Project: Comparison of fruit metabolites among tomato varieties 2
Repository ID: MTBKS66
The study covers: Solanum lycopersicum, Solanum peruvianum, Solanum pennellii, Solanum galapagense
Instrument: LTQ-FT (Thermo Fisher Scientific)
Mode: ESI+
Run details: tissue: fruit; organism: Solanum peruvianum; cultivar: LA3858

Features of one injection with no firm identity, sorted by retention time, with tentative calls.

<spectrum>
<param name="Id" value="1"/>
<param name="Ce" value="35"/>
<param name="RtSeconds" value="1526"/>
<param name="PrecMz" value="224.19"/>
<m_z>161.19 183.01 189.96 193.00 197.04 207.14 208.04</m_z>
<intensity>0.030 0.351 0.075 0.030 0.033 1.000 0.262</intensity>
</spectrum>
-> Reads as siloxane background ion. This scan alone may not settle the call.

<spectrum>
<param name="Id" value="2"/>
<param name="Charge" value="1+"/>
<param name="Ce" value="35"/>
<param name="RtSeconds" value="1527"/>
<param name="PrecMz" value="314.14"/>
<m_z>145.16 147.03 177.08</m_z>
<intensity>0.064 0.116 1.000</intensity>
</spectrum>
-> Ion formula probably C18H20NO4+. This scan alone may not settle the call.

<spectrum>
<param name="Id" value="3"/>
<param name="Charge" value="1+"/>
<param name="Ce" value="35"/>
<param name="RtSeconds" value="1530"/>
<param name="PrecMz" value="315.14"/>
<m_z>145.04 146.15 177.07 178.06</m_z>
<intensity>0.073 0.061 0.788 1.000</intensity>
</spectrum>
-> Ion formula probably C18H20NO4+. What was isolated is the M+1 isotope of that ion.

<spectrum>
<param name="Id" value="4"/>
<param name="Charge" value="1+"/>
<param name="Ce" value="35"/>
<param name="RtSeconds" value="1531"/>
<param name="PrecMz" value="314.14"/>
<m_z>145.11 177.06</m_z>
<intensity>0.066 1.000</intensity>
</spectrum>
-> Ion formula probably C18H20NO4+.

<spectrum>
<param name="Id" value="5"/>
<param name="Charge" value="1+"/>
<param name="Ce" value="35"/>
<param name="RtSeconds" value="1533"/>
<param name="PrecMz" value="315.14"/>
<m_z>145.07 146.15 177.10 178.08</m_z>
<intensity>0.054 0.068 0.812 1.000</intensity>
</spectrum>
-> Ion formula probably C18H20NO4+. What was isolated is the M+1 isotope of that ion.

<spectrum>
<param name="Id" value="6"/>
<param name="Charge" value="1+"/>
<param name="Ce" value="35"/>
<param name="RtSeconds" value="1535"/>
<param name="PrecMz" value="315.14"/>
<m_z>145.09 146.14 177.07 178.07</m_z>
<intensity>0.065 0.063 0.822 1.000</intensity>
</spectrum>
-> Ion formula probably C18H20NO4+. What was isolated is the M+1 isotope of that ion.

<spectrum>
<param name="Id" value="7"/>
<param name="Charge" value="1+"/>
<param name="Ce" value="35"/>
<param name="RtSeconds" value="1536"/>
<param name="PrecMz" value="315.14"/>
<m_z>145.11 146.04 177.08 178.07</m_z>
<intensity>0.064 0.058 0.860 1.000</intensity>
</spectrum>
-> Ion formula probably C18H20NO4+. What was isolated is the M+1 isotope of that ion.

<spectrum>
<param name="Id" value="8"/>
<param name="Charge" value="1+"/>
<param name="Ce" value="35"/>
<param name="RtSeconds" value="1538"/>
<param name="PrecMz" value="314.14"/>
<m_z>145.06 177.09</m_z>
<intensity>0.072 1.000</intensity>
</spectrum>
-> Ion formula probably C18H20NO4+. This scan alone may not settle the call.

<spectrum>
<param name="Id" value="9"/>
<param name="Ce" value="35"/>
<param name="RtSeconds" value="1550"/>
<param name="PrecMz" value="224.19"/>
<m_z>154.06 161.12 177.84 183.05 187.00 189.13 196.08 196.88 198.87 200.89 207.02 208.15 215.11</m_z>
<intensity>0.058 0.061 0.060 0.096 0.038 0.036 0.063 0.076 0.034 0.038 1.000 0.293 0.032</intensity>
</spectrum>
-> Ion formula probably C10H26NO4+. This ion alone may not settle the call.

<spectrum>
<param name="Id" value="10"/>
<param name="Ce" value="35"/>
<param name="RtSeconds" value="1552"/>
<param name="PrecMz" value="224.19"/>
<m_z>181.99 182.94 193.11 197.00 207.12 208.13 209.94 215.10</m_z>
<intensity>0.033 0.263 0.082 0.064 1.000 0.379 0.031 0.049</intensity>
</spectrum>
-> Ion formula probably C10H26NO4+. This ion alone may not settle the call.

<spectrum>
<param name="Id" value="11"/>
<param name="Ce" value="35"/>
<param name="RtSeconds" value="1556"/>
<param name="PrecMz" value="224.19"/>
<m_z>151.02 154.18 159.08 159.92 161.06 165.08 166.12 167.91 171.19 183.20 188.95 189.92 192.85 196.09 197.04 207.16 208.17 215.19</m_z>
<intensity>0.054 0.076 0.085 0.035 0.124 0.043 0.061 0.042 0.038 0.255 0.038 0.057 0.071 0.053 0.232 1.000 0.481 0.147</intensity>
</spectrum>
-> Ion formula probably C10H26NO4+. This ion alone may not settle the call. The spectrum may be mixed.

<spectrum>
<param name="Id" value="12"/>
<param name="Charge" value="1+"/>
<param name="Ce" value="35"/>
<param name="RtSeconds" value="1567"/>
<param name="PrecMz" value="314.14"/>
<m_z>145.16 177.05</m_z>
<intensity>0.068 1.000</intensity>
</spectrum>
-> Ion formula probably C18H20NO4+. This scan alone may not settle the call.

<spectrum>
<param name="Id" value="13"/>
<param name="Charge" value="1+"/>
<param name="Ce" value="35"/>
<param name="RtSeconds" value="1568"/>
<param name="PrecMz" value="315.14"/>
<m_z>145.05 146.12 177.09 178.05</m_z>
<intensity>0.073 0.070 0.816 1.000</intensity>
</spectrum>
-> [M+H]+ of C18H19NO4; a weak lead is feruloyltyramine, COc1cc(C=CC(=O)NCCc2ccc(O)cc2)ccc1O or something close to it. What was isolated is the M+1 isotope of that ion.

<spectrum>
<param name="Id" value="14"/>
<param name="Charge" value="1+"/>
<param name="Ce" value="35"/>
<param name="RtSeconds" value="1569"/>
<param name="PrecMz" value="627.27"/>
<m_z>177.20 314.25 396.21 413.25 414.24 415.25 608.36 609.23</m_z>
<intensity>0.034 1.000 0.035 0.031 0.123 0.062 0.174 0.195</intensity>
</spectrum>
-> Ion formula probably C36H39N2O8+. This ion alone may not settle the call.

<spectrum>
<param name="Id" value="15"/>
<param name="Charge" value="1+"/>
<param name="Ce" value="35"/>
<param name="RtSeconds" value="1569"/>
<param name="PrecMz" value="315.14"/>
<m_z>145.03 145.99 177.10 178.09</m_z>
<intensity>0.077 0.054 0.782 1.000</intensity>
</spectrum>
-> [M+H]+ of C18H19NO4; a weak lead is feruloyltyramine, COc1cc(C=CC(=O)NCCc2ccc(O)cc2)ccc1O or something close to it. What was isolated is the M+1 isotope of that ion.
